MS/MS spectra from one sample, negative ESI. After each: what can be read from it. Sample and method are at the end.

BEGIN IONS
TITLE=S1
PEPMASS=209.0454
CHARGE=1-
64.0835 87
78.9588 198
92.0835 144
120.0220 168 C7H4O2-•
121.0298 999 C7H5O2- loss of C3H4O3
150.9019 83
209.0464 99 precursor
END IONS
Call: Ion C10H9O5-, likely [M-H]- of C10H10O5; structure open. Confidence 0.86. Eluted at 519 s. CE 40.

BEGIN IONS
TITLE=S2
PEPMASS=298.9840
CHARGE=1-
92.0852 65
136.0167 87
151.0399 999 C8H7O3-
156.8688 43
230.9968 227 C8H7O6S- loss of CHNaO2
END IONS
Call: Ion C9H8NaO8S-, likely [M-H+HCOONa]- of C8H8O6S; structure open. Another ion of the same compound would help confirm this. Confidence 0.86. Eluted at 528 s. CE 40.

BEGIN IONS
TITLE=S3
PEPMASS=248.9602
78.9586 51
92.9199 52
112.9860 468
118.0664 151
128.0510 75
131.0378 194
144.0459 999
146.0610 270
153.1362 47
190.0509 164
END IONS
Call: Likely inorganic or metal-containing ion. A better scan would help confirm this. Confidence 0.78. The spectrum may be mixed. Eluted at 517 s. CE 40.

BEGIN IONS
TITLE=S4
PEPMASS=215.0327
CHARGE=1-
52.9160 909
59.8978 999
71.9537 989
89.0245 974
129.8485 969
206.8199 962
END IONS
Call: Likely inorganic or metal-containing ion. Confidence 0.65. Eluted at 532 s. CE 40.

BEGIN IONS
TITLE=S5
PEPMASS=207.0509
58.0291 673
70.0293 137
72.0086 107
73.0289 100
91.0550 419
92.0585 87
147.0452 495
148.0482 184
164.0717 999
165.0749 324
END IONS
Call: Ion formula C7H11O7-; adduct and structure open. Some main peaks are unassigned, so the spectrum may be mixed. The spectrum may be mixed. Eluted at 527 s. CE 40.

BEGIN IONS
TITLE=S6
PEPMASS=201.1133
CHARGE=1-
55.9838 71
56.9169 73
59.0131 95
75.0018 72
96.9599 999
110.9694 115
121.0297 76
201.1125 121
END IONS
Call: Ion formula C10H17O4-; adduct and structure open. Some main peaks are unassigned, so the spectrum may be mixed. The spectrum may be mixed. Eluted at 534 s. CE 40.

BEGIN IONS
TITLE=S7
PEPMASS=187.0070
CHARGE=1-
79.9569 236
80.9648 41 HO3S-
107.0501 999 C7H7O- loss of SO3
187.0067 277 precursor
END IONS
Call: Likely p-Cresol sulfate, Cc1ccc(OS(=O)(=O)O)cc1 (C7H8O4S, [M-H]-). Class: Organic sulfuric acids and derivatives. Confidence 0.74. Eluted at 520 s. CE 40.
Candidates for C7H8O4S [M-H]-, with the chance of each: p-Cresol sulfate, Cc1ccc(OS(=O)(=O)O)cc1, p=74% | o-cresol sulfate, Cc1ccccc1OS(=O)(=O)O, p=5% | none of these, p=21%

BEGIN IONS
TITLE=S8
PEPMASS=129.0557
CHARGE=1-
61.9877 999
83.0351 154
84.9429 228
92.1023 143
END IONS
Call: Ion formula C6H9O3-; adduct and structure open. Some main peaks are unassigned, so the spectrum may be mixed. The spectrum may be mixed. Eluted at 518 s. CE 40.

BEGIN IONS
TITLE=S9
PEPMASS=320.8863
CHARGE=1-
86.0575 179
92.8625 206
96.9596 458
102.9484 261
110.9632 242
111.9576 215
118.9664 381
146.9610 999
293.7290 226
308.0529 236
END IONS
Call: Likely inorganic or metal-containing ion. Confidence 0.65. Eluted at 524 s. CE 40.

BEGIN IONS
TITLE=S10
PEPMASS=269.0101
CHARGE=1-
92.0836 201
96.9600 999 HO4S-
153.8966 97
201.0221 198 C8H9O4S- loss of CHNaO2
END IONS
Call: Best ion formula, uncertain: C9H10NaO6S-. Another ion of the same compound would help confirm this. Confidence 0.86. Eluted at 528 s. CE 40.

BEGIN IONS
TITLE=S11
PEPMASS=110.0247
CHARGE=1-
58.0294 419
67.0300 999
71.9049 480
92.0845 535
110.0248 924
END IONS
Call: Ion C5H4NO2-, likely [M-H]- of C5H5NO2; structure open. Some main peaks are unassigned, so the spectrum may be mixed. Eluted at 518 s. CE 40.

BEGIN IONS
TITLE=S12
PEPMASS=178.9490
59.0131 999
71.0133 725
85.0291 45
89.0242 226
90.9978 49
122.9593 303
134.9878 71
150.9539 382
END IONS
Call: Neutral losses: CO to 150.9539. No formula scored well. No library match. The spectrum may be mixed. Eluted at 522 s. CE 40.

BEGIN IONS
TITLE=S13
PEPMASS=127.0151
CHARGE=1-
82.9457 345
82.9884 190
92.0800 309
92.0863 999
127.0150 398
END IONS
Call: Likely inorganic or metal-containing ion. A better scan would help confirm this. Confidence 0.76. The spectrum may be mixed. Eluted at 526 s. CE 40.

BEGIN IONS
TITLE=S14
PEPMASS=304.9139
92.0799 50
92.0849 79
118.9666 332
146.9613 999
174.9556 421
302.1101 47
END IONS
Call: Likely inorganic or metal-containing ion. Confidence 0.80. Eluted at 522 s. CE 40.

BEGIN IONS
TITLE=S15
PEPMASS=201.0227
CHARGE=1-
96.9599 999 HO4S-
201.0229 96 precursor
END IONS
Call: Ion formula C8H9O4S-; adduct and structure open. Confidence 0.99. Eluted at 527 s. CE 40.

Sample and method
Species: Canis lupus familiaris
Acquired on: Thermo Q Exactive Orbitrap
Study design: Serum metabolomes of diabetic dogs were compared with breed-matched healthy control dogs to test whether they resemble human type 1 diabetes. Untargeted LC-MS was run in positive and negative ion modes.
Material: serum
Sample: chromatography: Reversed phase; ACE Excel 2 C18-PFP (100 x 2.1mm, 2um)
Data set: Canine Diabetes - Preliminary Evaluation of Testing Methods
